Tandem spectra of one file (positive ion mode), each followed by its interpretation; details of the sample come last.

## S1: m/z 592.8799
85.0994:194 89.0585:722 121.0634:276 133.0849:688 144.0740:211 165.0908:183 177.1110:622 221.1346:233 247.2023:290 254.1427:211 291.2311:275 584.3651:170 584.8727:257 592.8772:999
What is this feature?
Small ions: 89.0585 C4H9O2+, 85.0994 C6H13+. Often a marker: 89.0585 (polyethylene glycol unit); isomers are possible. Observed at 6.3 min.

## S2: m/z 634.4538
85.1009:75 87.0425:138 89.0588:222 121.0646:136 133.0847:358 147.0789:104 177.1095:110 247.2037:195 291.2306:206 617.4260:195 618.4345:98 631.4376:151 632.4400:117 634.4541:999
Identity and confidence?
Precursor loses NH3 to 617.4260. Small ions: 121.0646 C8H9O+, 89.0588 C4H9O2+, 87.0425 C4H7O2+, 85.1009 C6H13+. Often a marker: 89.0588 (polyethylene glycol unit); isomers are possible. Observed at 6.4 min.

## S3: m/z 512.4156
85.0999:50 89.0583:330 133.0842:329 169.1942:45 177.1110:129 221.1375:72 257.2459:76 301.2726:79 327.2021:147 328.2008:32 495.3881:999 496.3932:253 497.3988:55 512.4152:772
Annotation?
Tentatively Dodecylheptaglycol, CCCCCCCCCCCCOCCOCCOCCOCCOCCOCCOCCO or a related isomer (C26H54O8, [M+NH4]+). Class: Organooxygen compounds. Observed at 6.6 min.
Peaks:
- m/z 495.3881 C26H55O8+ (loss of NH3)
- m/z 257.2459 C16H33O2+
- m/z 221.1375 C10H21O5+
- m/z 177.1110 C8H17O4+
- m/z 169.1942 C12H25+
- m/z 133.0842 C6H13O3+
- m/z 89.0583 C4H9O2+
- m/z 85.0999 C6H13+
Candidates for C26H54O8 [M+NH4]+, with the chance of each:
- Dodecylheptaglycol, CCCCCCCCCCCCOCCOCCOCCOCCOCCOCCOCCO 0.69
- something else 0.31

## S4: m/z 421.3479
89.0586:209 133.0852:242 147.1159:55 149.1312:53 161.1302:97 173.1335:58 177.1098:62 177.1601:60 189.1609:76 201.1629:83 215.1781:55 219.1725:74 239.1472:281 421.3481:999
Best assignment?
Small ions: 149.1312 C11H17+, 147.1159 C11H15+, 89.0586 C4H9O2+. Often a marker: 89.0586 (polyethylene glycol unit); isomers are possible. Observed at 6.8 min.

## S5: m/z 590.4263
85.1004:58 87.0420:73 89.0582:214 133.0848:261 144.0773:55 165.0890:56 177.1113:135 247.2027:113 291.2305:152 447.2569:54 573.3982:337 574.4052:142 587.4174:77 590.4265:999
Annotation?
Tentatively CCCCCCCCCc1ccc(OCCOCCOCCOCCOCCOCCOCCOCCO)cc1 or a related isomer (C31H56O9, [M+NH4]+). Observed at 6.4 min.
Peaks:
- m/z 590.4265 C31H60NO9+ (precursor)
- m/z 573.3982 C31H57O9+ (loss of NH3)
- m/z 447.2569 C22H39O9+
- m/z 291.2305 C19H31O2+
- m/z 247.2027 C17H27O+
- m/z 165.0890 C10H13O2+
- m/z 85.1004 C6H13+
Candidates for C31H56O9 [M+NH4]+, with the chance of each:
- CCCCCCC(C)(C)c1ccc(OCCOCCOCCOCCOCCOCCOCCOCCO)cc1 0.19
- CCCCCCCCCc1ccc(OCCOCCOCCOCCOCCOCCOCCOCCO)cc1 0.18
- something else 0.63

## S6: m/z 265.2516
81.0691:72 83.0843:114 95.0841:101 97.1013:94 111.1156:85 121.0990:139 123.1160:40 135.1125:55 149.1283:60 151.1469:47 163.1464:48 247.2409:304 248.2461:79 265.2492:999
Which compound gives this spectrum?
The ion is C18H33O+. Class: Fatty Acyls. Observed at 6.5 min.
Peaks:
- m/z 265.2492 C18H33O+ (precursor)
- m/z 247.2409 C18H31+ (loss of H2O)
- m/z 163.1464 C12H19+
- m/z 151.1469 C11H19+
- m/z 123.1160 C9H15+
- m/z 111.1156 C8H15+
- m/z 97.1013 C7H13+
- m/z 95.0841 C7H11+
- m/z 83.0843 C6H11+
- m/z 81.0691 C6H9+

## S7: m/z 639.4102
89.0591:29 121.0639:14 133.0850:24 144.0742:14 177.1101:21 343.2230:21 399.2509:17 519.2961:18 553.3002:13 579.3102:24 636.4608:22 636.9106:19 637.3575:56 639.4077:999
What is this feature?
Ion formula probably C33H60NaO10+. This ion alone may not settle the call. Observed at 6.4 min.

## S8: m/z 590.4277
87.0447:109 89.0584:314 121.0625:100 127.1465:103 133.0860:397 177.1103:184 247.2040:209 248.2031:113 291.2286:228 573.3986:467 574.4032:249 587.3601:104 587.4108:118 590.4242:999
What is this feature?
Ion C31H60NO9+, likely [M+NH4]+ of C31H56O9; structure open. Observed at 6.4 min.
Peaks:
- m/z 590.4242 C31H60NO9+ (precursor)
- m/z 573.3986 C31H57O9+ (loss of NH3)
- m/z 291.2286 C19H31O2+
- m/z 247.2040 C17H27O+
- m/z 127.1465 C9H19+
Candidates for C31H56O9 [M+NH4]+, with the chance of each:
- CCCCCCC(C)(C)c1ccc(OCCOCCOCCOCCOCCOCCOCCOCCO)cc1 0.19
- CCCCCCCCCc1ccc(OCCOCCOCCOCCOCCOCCOCCOCCO)cc1 0.18
- something else 0.63

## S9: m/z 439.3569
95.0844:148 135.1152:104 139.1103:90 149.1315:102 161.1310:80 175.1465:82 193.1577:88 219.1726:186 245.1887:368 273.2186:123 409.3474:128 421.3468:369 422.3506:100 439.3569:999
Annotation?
The ion is C30H47O2+. Observed at 6.8 min.
Peaks:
- m/z 439.3569 C30H47O2+ (precursor)
- m/z 273.2186 C19H29O+
- m/z 245.1887 C17H25O+
- m/z 219.1726 C15H23O+
- m/z 193.1577 C13H21O+
- m/z 175.1465 C13H19+
- m/z 161.1310 C12H17+
- m/z 149.1315 C11H17+
- m/z 139.1103 C9H15O+
- m/z 135.1152 C10H15+
- m/z 95.0844 C7H11+

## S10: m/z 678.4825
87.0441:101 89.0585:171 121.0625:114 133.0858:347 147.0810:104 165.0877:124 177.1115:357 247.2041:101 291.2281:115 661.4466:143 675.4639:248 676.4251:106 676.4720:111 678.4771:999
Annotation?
The ion is C35H68NO11+. A better scan would help confirm this. Observed at 6.4 min.

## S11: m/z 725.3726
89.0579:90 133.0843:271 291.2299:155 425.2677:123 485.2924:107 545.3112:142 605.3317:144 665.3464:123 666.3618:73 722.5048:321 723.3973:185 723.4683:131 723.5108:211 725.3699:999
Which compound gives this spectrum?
Ion formula probably C35H58NaO14+. A better scan would help confirm this. Observed at 6.4 min.
Peaks:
- m/z 725.3699 C35H58NaO14+ (precursor)
- m/z 665.3464 C33H54NaO12+ (loss of C2H4O2)
- m/z 605.3317 C33H49O10+
- m/z 545.3112 C24H49O13+
- m/z 485.2924 C22H45O11+
- m/z 291.2299 C19H31O2+
- m/z 133.0843 C6H13O3+
- m/z 89.0579 C4H9O2+

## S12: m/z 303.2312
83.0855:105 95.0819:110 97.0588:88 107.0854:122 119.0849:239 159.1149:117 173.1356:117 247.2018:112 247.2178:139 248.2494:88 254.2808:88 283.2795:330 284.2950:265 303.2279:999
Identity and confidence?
The ion is C20H31O2+. Observed at 6.4 min.

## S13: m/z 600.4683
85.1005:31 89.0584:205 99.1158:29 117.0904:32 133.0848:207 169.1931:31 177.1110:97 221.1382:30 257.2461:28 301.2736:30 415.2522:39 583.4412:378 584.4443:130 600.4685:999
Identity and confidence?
Tentatively Polidocanol, CCCCCCCCCCCCOCCOCCOCCOCCOCCOCCOCCOCCOCCO or a related isomer (C30H62O10, [M+NH4]+). Class: Organooxygen compounds. Observed at 6.6 min.
Peaks:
- m/z 600.4685 C30H66NO10+ (precursor)
- m/z 583.4412 C30H63O10+ (loss of NH3)
- m/z 415.2522 C18H39O10+
- m/z 257.2461 C16H33O2+
- m/z 221.1382 C10H21O5+
- m/z 177.1110 C8H17O4+
- m/z 169.1931 C12H25+
- m/z 133.0848 C6H13O3+
- m/z 117.0904 C6H13O2+
- m/z 99.1158 C7H15+
- m/z 89.0584 C4H9O2+
- m/z 85.1005 C6H13+
Candidates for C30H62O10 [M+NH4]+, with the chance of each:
- Polidocanol, CCCCCCCCCCCCOCCOCCOCCOCCOCCOCCOCCOCCOCCO 0.56
- something else 0.44

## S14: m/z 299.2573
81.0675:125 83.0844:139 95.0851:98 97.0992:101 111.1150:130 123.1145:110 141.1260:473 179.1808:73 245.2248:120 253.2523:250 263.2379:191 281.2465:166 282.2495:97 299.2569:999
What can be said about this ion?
Ion C18H35O3+, likely [M+H]+ of C18H34O3; structure open. Observed at 6.7 min.
Peaks:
- m/z 299.2569 C18H35O3+ (precursor)
- m/z 281.2465 C18H33O2+ (loss of H2O)
- m/z 253.2523 C17H33O+ (loss of CH2O2)
- m/z 245.2248 C18H29+ (loss of 3 H2O)
- m/z 141.1260 C9H17O+
- m/z 111.1150 C8H15+
- m/z 97.0992 C7H13+
- m/z 95.0851 C7H11+
- m/z 83.0844 C6H11+
Candidates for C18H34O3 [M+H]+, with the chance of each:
- 10-Oxooctadecanoic acid, CCCCCCCCC(=O)CCCCCCCCC(=O)O 0.26
- FA 18:1+1O, CCCCCCCCC1OC1CCCCCCCC(=O)O 0.05
- something else 0.69

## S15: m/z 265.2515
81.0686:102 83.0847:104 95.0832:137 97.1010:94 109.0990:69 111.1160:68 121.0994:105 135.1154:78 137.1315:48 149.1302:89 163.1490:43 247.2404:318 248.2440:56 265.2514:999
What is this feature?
The ion is C18H33O+. Class: Fatty Acyls. Observed at 6.5 min.
Peaks:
- m/z 265.2514 C18H33O+ (precursor)
- m/z 247.2404 C18H31+ (loss of H2O)
- m/z 149.1302 C11H17+
- m/z 137.1315 C10H17+
- m/z 135.1154 C10H15+
- m/z 121.0994 C9H13+
- m/z 111.1160 C8H15+
- m/z 97.1010 C7H13+
- m/z 83.0847 C6H11+
- m/z 81.0686 C6H9+

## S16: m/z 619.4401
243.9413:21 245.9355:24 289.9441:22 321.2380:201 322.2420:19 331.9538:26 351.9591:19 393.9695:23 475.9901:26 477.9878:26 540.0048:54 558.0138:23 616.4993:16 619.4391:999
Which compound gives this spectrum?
Ion formula probably C31H64NaO10+. This ion alone may not settle the call. Observed at 6.7 min.

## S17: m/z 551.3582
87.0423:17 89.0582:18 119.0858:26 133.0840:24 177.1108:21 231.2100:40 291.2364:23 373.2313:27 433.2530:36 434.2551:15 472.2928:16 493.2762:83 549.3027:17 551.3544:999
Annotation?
Ion formula probably C29H52NaO8+. This ion alone may not settle the call. Observed at 6.4 min.
Peaks:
- m/z 551.3544 C29H52NaO8+ (precursor)
- m/z 493.2762 C25H42NaO8+ (loss of C4H10)
- m/z 433.2530 C23H38NaO6+
- m/z 373.2313 C21H34NaO4+
- m/z 231.2100 C17H27+
- m/z 119.0858 C9H11+
- m/z 87.0423 C4H7O2+

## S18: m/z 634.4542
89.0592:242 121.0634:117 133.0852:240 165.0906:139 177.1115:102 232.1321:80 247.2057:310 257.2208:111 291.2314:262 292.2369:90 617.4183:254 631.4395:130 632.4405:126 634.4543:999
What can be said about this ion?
Small ions: 89.0592 C4H9O2+. Often a marker: 89.0592 (polyethylene glycol unit); isomers are possible. Observed at 6.4 min.

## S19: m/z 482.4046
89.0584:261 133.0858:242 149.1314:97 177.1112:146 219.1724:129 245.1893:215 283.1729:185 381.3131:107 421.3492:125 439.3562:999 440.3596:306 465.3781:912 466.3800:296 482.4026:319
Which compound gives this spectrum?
Ion C25H56NO7+, likely [M+NH4]+ of C25H52O7; structure open. Class: Organooxygen compounds. A better scan would help confirm this. Observed at 6.8 min.
Peaks:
- m/z 482.4026 C25H56NO7+ (precursor)
- m/z 465.3781 C25H53O7+ (loss of NH3)
- m/z 421.3492 C23H49O6+ (loss of C2H7NO)
- m/z 283.1729 C12H27O7+
- m/z 245.1893 C17H25O+
- m/z 219.1724 C15H23O+
- m/z 149.1314 C11H17+
Candidates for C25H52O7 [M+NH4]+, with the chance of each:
- CCCCCCCCCCCCCOCCOCCOCCOCCOCCOCCO 0.27
- CC(C)CCCCCCCCCCOCCOCCOCCOCCOCCOCCO 0.12
- something else 0.61

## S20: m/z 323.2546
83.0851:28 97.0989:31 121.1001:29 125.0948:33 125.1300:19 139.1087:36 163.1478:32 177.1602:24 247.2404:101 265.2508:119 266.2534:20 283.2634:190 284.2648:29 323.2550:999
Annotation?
Ion formula probably C18H36NaO3+. Observed at 6.5 min.
Peaks:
- m/z 323.2550 C18H36NaO3+ (precursor)
- m/z 265.2508 C18H33O+ (loss of H3NaO2)
- m/z 247.2404 C18H31+ (loss of H5NaO3)
- m/z 163.1478 C12H19+
- m/z 139.1087 C7H16NaO+
- m/z 125.0948 C8H13O+
- m/z 121.1001 C9H13+
- m/z 83.0851 C6H11+

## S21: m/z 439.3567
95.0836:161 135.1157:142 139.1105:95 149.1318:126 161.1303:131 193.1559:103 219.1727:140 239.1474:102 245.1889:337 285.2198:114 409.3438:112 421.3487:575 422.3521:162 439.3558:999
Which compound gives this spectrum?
Ion formula probably C30H47O2+. Observed at 6.8 min.
Peaks:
- m/z 439.3558 C30H47O2+ (precursor)
- m/z 409.3438 C29H45O+ (loss of CH2O)
- m/z 285.2198 C20H29O+
- m/z 245.1889 C17H25O+
- m/z 219.1727 C15H23O+
- m/z 193.1559 C13H21O+
- m/z 161.1303 C12H17+
- m/z 149.1318 C11H17+
- m/z 139.1105 C9H15O+
- m/z 135.1157 C10H15+
- m/z 95.0836 C7H11+

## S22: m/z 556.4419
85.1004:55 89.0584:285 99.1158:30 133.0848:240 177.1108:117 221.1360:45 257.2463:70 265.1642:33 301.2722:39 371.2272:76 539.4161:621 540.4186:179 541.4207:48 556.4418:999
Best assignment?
The ion is C28H62NO9+. Observed at 6.6 min.

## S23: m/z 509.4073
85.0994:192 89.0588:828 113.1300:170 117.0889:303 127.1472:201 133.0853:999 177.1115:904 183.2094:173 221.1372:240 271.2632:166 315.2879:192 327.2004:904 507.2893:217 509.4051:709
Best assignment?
Ion C27H57O8+, likely [M+H]+ of C27H56O8; structure open. Observed at 6.7 min.
Peaks:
- m/z 509.4051 C27H57O8+ (precursor)
- m/z 327.2004 C14H31O8+
- m/z 315.2879 C19H39O3+
- m/z 183.2094 C13H27+
- m/z 127.1472 C9H19+
- m/z 117.0889 C6H13O2+
- m/z 85.0994 C6H13+
Candidates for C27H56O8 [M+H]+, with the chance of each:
- CCCCCCCCCCCCCOCCOCCOCCOCCOCCOCCOCCO 0.27
- CC(C)CCCCCCCCCCOCCOCCOCCOCCOCCOCCOCCO 0.11
- something else 0.62

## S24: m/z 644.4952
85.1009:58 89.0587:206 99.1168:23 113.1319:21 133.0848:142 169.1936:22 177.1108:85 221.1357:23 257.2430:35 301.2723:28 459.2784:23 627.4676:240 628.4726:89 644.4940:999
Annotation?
Tentatively CCCCCCCCCCCCOCCOCCOCCOCCOCCOCCOCCOCCOCCOCCO or a related isomer (C32H66O11, [M+NH4]+). Class: Organooxygen compounds. Observed at 6.6 min.
Peaks:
- m/z 644.4940 C32H70NO11+ (precursor)
- m/z 627.4676 C32H67O11+ (loss of NH3)
- m/z 459.2784 C20H43O11+
- m/z 301.2723 C18H37O3+
- m/z 221.1357 C10H21O5+
- m/z 177.1108 C8H17O4+
- m/z 169.1936 C12H25+
- m/z 133.0848 C6H13O3+
- m/z 113.1319 C8H17+
- m/z 99.1168 C7H15+
- m/z 89.0587 C4H9O2+
- m/z 85.1009 C6H13+
Candidates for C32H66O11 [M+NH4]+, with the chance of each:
- CCCCCCCCCCCCOCCOCCOCCOCCOCCOCCOCCOCCOCCOCCO 0.52
- something else 0.48

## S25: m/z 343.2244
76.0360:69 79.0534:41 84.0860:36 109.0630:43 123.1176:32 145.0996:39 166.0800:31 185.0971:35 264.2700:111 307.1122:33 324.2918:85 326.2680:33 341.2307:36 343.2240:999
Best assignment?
The ion is C20H32NaO3+. This ion alone may not settle the call. Observed at 6.4 min.

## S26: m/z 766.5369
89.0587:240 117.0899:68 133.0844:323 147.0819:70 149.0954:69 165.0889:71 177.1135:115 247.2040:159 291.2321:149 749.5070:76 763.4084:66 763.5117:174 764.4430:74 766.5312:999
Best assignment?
Ion formula probably C39H76NO13+. Observed at 6.4 min.
Peaks:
- m/z 766.5312 C39H76NO13+ (precursor)
- m/z 247.2040 C17H27O+
- m/z 177.1135 C11H15NO+•
- m/z 165.0889 C10H13O2+
- m/z 149.0954 C10H13O+
- m/z 133.0844 C6H13O3+
- m/z 117.0899 C6H13O2+
- m/z 89.0587 C4H9O2+

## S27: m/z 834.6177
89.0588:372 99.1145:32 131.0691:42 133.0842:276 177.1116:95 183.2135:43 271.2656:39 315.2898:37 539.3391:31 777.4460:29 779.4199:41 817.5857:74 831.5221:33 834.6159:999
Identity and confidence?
Precursor loses NH3 to 817.5857. Small ions: 89.0588 C4H9O2+. Often a marker: 89.0588 (polyethylene glycol unit); isomers are possible. Observed at 6.8 min.

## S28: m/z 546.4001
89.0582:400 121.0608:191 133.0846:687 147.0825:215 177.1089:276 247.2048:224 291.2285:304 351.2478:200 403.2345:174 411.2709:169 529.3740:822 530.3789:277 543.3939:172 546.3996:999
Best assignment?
Ion C29H56NO8+, likely [M+NH4]+ of C29H52O8; structure open. Observed at 6.4 min.

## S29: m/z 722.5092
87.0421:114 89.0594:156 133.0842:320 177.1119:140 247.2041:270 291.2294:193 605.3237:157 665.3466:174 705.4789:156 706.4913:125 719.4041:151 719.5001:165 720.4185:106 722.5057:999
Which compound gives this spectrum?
The ion is C37H72NO12+. A better scan would help confirm this. Observed at 6.4 min.

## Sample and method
Organism or sample type: Homo sapiens
Instrument: maXis
Study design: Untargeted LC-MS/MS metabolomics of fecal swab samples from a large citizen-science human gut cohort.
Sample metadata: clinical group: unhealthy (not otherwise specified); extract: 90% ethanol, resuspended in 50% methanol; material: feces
Study: AmericanGut3K dataset
Repository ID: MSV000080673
